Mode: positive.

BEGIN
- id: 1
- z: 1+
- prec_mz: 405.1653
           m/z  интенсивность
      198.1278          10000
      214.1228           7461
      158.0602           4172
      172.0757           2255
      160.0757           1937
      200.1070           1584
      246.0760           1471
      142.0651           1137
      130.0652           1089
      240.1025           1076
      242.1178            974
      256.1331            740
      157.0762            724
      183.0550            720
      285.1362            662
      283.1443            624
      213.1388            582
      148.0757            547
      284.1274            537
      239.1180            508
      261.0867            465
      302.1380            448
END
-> Ion formula probably C20H25N2O7+. Retention time: 626 s.
Peak formulas, by exact mass: m/z 302.1380 C17H20NO4+ loss of C3H5NO3 | m/z 284.1274 C17H18NO3+ loss of C3H7NO4 | m/z 283.1443 C17H19N2O2+ loss of C3H6O5 | m/z 261.0867 C13H13N2O4+ loss of C7H12O3 | m/z 256.1331 C16H18NO2+ loss of C4H7NO5 | m/z 246.0760 C13H12NO4+ loss of C7H13NO3 | m/z 242.1178 C15H16NO2+ loss of C5H9NO5 | m/z 240.1025 C15H14NO2+ loss of C5H11NO5 | m/z 239.1180 C15H15N2O+ loss of C5H10O6 | m/z 214.1228 C14H16NO+ loss of C6H9NO6 | m/z 213.1388 C14H17N2+ loss of C6H8O7 | m/z 200.1070 C13H14NO+ | m/z 198.1278 C14H16N+ | m/z 183.0550 C11H7N2O+ | m/z 172.0757 C11H10NO+ | m/z 160.0757 C10H10NO+ | m/z 158.0602 C10H8NO+ | m/z 157.0762 C10H9N2+ | m/z 148.0757 C9H10NO+ | m/z 142.0651 C10H8N+ | m/z 130.0652 C9H8N+

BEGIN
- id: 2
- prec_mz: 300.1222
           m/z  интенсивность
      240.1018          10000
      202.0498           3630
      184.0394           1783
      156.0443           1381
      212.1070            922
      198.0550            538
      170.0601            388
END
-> Ion formula probably C17H18NO4+. Retention time: 622 s.
Peak formulas, by exact mass: m/z 240.1018 C15H14NO2+ loss of C2H4O2 | m/z 212.1070 C14H14NO+ loss of C3H4O3 | m/z 202.0498 C11H8NO3+ loss of C6H10O | m/z 198.0550 C12H8NO2+ loss of C5H10O2 | m/z 184.0394 C11H6NO2+ loss of C6H12O2 | m/z 156.0443 C10H6NO+ loss of C7H12O3

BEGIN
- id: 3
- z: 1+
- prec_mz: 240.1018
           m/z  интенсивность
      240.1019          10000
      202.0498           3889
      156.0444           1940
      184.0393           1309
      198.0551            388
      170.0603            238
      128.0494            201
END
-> Ion formula probably C15H14NO2+. Retention time: 628 s.

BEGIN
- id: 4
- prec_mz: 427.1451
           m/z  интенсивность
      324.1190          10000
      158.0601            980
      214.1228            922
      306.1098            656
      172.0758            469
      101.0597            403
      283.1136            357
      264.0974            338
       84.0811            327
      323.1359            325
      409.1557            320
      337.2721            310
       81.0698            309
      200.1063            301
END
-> Tentative formulas, best first: C17H23N4O9+, score 0.27. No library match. Retention time: 623 s.

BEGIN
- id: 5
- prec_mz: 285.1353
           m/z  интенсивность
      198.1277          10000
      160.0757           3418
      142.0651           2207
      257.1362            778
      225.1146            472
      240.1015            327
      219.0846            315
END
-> By mass alone: 142.0651 C10H8N+. Tentative formulas, best first: C14H22ClN2O2+, score 0.13; C15H17N4O2+, score 0.09. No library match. Retention time: 629 s.

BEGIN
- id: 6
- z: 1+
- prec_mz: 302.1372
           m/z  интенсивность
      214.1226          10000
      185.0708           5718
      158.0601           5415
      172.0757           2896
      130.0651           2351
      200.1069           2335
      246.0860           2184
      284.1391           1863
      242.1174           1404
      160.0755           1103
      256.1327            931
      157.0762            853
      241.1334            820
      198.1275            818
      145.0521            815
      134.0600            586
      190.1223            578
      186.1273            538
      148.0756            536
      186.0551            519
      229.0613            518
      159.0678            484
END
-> Ion C17H20NO4+, likely [M+H]+ of C17H19NO4; structure open. Retention time: 605 s.
Peak formulas, by exact mass: m/z 256.1327 C16H18NO2+ loss of CH2O2 | m/z 242.1174 C15H16NO2+ loss of C2H4O2 | m/z 214.1226 C14H16NO+ loss of C3H4O3 | m/z 200.1069 C13H14NO+ loss of C4H6O3 | m/z 198.1275 C14H16N+ loss of C3H4O4 | m/z 190.1223 C12H16NO+ loss of C5H4O3 | m/z 186.1273 C13H16N+ loss of C4H4O4 | m/z 186.0551 C11H8NO2+ loss of C6H12O2 | m/z 172.0757 C11H10NO+ loss of C6H10O3 | m/z 160.0755 C10H10NO+ loss of C7H10O3 | m/z 158.0601 C10H8NO+ loss of C7H12O3 | m/z 148.0756 C9H10NO+ loss of C8H10O3 | m/z 134.0600 C8H8NO+ loss of C9H12O3 | m/z 130.0651 C9H8N+ loss of C8H12O4

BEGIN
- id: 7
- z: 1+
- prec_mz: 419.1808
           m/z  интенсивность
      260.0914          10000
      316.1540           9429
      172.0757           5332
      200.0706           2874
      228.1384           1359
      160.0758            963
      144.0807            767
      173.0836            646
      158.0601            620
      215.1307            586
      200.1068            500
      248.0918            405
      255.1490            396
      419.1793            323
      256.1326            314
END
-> Ion C21H27N2O7+, likely [M+H]+ of C21H26N2O7; structure open. Retention time: 617 s.
Peak formulas, by exact mass: m/z 419.1793 C21H27N2O7+ precursor | m/z 316.1540 C18H22NO4+ loss of C3H5NO3 | m/z 260.0914 C14H14NO4+ loss of C7H13NO3 | m/z 248.0918 C13H14NO4+ loss of C8H13NO3 | m/z 228.1384 C15H18NO+ loss of C6H9NO6 | m/z 200.1068 C13H14NO+ | m/z 200.0706 C12H10NO2+ | m/z 172.0757 C11H10NO+ | m/z 160.0758 C10H10NO+ | m/z 158.0601 C10H8NO+ | m/z 144.0807 C10H10N+

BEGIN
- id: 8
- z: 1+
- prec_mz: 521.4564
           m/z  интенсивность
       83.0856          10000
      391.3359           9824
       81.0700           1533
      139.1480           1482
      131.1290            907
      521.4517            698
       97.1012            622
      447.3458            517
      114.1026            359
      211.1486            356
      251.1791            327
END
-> By mass alone: 139.1480 C10H19+, 131.1290 C5H15N4+, 97.1012 C7H13+, 83.0856 C6H11+, 81.0700 C6H9+. No formula scored well. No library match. Retention time: 602 s.

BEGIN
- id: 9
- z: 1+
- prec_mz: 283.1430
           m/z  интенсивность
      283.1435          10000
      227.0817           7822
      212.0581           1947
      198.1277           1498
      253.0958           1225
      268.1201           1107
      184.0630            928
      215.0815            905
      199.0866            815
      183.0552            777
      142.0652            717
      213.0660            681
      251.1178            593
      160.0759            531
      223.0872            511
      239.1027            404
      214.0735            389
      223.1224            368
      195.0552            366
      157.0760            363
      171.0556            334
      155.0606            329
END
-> Ion formula probably C17H19N2O2+. Retention time: 616 s.
Peak formulas, by exact mass: m/z 283.1435 C17H19N2O2+ precursor | m/z 268.1201 C16H16N2O2+• | m/z 251.1178 C16H15N2O+ loss of CH4O | m/z 227.0817 C13H11N2O2+ loss of C4H8 | m/z 223.1224 C15H15N2+ loss of C2H4O2 | m/z 223.0872 C14H11N2O+ loss of C3H8O | m/z 215.0815 C12H11N2O2+ loss of C5H8 | m/z 213.0660 C12H9N2O2+ loss of C5H10 | m/z 212.0581 C12H8N2O2+• | m/z 199.0866 C12H11N2O+ loss of C5H8O | m/z 198.1277 C14H16N+ loss of C3H3NO2 | m/z 195.0552 C12H7N2O+ loss of C5H12O | m/z 184.0630 C11H8N2O+• | m/z 183.0552 C11H7N2O+ loss of C6H12O | m/z 171.0556 C10H7N2O+ loss of C7H12O | m/z 160.0759 C10H10NO+ loss of C7H9NO | m/z 157.0760 C10H9N2+ loss of C7H10O2 | m/z 155.0606 C10H7N2+ loss of C7H12O2 | m/z 142.0652 C10H8N+ loss of C7H11NO2

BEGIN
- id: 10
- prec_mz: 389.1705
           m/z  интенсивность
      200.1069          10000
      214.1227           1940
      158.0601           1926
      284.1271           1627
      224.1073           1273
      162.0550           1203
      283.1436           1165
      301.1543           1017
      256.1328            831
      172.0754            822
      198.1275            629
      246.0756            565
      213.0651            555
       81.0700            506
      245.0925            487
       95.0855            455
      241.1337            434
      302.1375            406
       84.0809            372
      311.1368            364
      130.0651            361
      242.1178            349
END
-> Ion formula probably C20H25N2O6+. Retention time: 612 s.
Peak formulas, by exact mass: m/z 302.1375 C17H20NO4+ loss of C3H5NO2 | m/z 301.1543 C17H21N2O3+ loss of C3H4O3 | m/z 284.1271 C17H18NO3+ loss of C3H7NO3 | m/z 283.1436 C17H19N2O2+ loss of C3H6O4 | m/z 256.1328 C16H18NO2+ loss of C4H7NO4 | m/z 246.0756 C13H12NO4+ loss of C7H13NO2 | m/z 245.0925 C13H13N2O3+ loss of C7H12O3 | m/z 241.1337 C15H17N2O+ loss of C5H8O5 | m/z 224.1073 C15H14NO+ loss of C5H11NO5 | m/z 214.1227 C14H16NO+ loss of C6H9NO5 | m/z 213.0651 C12H9N2O2+ loss of C8H16O4 | m/z 200.1069 C13H14NO+ loss of C7H11NO5 | m/z 198.1275 C14H16N+ loss of C6H9NO6 | m/z 172.0754 C11H10NO+ | m/z 162.0550 C9H8NO2+ | m/z 158.0601 C10H8NO+ | m/z 95.0855 C7H11+ | m/z 81.0700 C6H9+

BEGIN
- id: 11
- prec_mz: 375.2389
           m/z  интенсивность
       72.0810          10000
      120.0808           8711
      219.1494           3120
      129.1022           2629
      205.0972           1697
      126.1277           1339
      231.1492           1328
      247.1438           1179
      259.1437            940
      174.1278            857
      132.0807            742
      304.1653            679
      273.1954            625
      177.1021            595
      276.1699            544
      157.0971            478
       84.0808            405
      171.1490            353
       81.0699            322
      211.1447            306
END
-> Ion C20H31N4O3+, likely [M+H]+ of C20H30N4O3; structure open. Retention time: 619 s.
Peak formulas, by exact mass: m/z 304.1653 C16H22N3O3+ loss of C4H9N | m/z 276.1699 C15H22N3O2+ loss of C5H9NO | m/z 273.1954 C17H25N2O+ loss of C3H6N2O2 | m/z 259.1437 C15H19N2O2+ loss of C5H12N2O | m/z 247.1438 C14H19N2O2+ loss of C6H12N2O | m/z 231.1492 C14H19N2O+ loss of C6H12N2O2 | m/z 219.1494 C13H19N2O+ loss of C7H12N2O2 | m/z 205.0972 C11H13N2O2+ loss of C9H18N2O | m/z 177.1021 C10H13N2O+ loss of C10H18N2O2 | m/z 174.1278 C12H16N+ | m/z 157.0971 C7H13N2O2+ | m/z 132.0807 C9H10N+ | m/z 129.1022 C6H13N2O+ | m/z 126.1277 C8H16N+ | m/z 120.0808 C8H10N+ | m/z 84.0808 C5H10N+ | m/z 72.0810 C4H10N+

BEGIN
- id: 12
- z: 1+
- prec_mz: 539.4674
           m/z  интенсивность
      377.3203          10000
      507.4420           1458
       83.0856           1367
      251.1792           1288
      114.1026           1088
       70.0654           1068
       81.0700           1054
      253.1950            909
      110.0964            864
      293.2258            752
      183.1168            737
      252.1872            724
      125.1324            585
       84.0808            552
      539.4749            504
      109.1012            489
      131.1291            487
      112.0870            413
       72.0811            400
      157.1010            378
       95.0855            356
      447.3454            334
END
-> Mass differences fit CH4O to 507.4420. By mass alone: 125.1324 C9H17+, 114.1026 C5H12N3+, 110.0964 C7H12N+, 84.0808 C5H10N+, 83.0856 C6H11+, 81.0700 C6H9+, 70.0654 C4H8N+. Tentative formulas, best first: C34H59N4O+, score 0.15. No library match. Retention time: 599 s.

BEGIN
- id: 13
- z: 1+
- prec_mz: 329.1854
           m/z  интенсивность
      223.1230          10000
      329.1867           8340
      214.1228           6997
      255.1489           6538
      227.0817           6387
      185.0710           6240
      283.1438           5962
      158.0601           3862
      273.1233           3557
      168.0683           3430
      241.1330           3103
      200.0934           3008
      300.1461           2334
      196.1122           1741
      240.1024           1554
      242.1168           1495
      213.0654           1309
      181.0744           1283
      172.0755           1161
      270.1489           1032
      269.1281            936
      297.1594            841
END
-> Ion C19H25N2O3+, likely [M+H]+ of C19H24N2O3; structure open. Retention time: 609 s.
Peak formulas, by exact mass: m/z 329.1867 C19H25N2O3+ precursor | m/z 300.1461 C17H20N2O3+• | m/z 297.1594 C18H21N2O2+ loss of CH4O | m/z 283.1438 C17H19N2O2+ loss of C2H6O | m/z 273.1233 C15H17N2O3+ loss of C4H8 | m/z 270.1489 C17H20NO2+ loss of C2H5NO | m/z 269.1281 C16H17N2O2+ loss of C3H8O | m/z 255.1489 C16H19N2O+ loss of C3H6O2 | m/z 242.1168 C15H16NO2+ loss of C4H9NO | m/z 241.1330 C15H17N2O+ loss of C4H8O2 | m/z 240.1024 C15H14NO2+ loss of C4H11NO | m/z 227.0817 C13H11N2O2+ loss of C6H14O | m/z 223.1230 C15H15N2+ loss of C4H10O3 | m/z 214.1228 C14H16NO+ loss of C5H9NO2 | m/z 213.0654 C12H9N2O2+ loss of C7H16O | m/z 196.1122 C14H14N+ loss of C5H11NO3 | m/z 185.0710 C11H9N2O+ loss of C8H16O2 | m/z 172.0755 C11H10NO+ loss of C8H15NO2 | m/z 168.0683 C11H8N2+• | m/z 158.0601 C10H8NO+ loss of C9H17NO2

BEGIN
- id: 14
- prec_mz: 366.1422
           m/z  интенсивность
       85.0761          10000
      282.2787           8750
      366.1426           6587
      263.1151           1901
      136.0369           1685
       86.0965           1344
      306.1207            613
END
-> By mass alone: 86.0965 C5H12N+, 85.0761 C4H9N2+. No formula scored well. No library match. Retention time: 629 s.

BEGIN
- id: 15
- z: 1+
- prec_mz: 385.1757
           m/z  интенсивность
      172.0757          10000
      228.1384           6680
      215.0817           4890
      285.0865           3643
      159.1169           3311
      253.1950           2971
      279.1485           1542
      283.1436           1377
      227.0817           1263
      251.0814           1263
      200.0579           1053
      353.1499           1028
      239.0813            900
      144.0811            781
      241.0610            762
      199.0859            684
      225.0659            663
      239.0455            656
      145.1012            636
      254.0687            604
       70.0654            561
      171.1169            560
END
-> Ion C21H25N2O5+, likely [M+H]+ of C21H24N2O5; structure open. Retention time: 638 s.
Peak formulas, by exact mass: m/z 353.1499 C20H21N2O4+ loss of CH4O | m/z 285.0865 C15H13N2O4+ loss of C6H12O | m/z 283.1436 C17H19N2O2+ loss of C4H6O3 | m/z 279.1485 C18H19N2O+ loss of C3H6O4 | m/z 253.1950 C19H25+ loss of C2N2O5 | m/z 251.0814 C15H11N2O2+ loss of C6H14O3 | m/z 241.0610 C13H9N2O3+ loss of C8H16O2 | m/z 239.0813 C14H11N2O2+ loss of C7H14O3 | m/z 239.0455 C13H7N2O3+ loss of C8H18O2 | m/z 228.1384 C15H18NO+ loss of C6H7NO4 | m/z 227.0817 C13H11N2O2+ loss of C8H14O3 | m/z 225.0659 C13H9N2O2+ loss of C8H16O3 | m/z 215.0817 C12H11N2O2+ loss of C9H14O3 | m/z 200.0579 C11H8N2O2+• | m/z 199.0859 C12H11N2O+ loss of C9H14O4 | m/z 172.0757 C11H10NO+ | m/z 171.1169 C13H15+ | m/z 159.1169 C12H15+ | m/z 145.1012 C11H13+ | m/z 144.0811 C10H10N+ | m/z 70.0654 C4H8N+

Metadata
Sample origin: Ampelomyces
Mass spectrometer: Q Exactive
Study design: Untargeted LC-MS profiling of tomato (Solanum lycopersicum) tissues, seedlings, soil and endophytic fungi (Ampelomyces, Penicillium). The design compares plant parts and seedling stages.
Material: fungal Mycelia
Extract: methanol-water (1:1)
Method: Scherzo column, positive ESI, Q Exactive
Data set: Tomato Endophyte Positive Mode
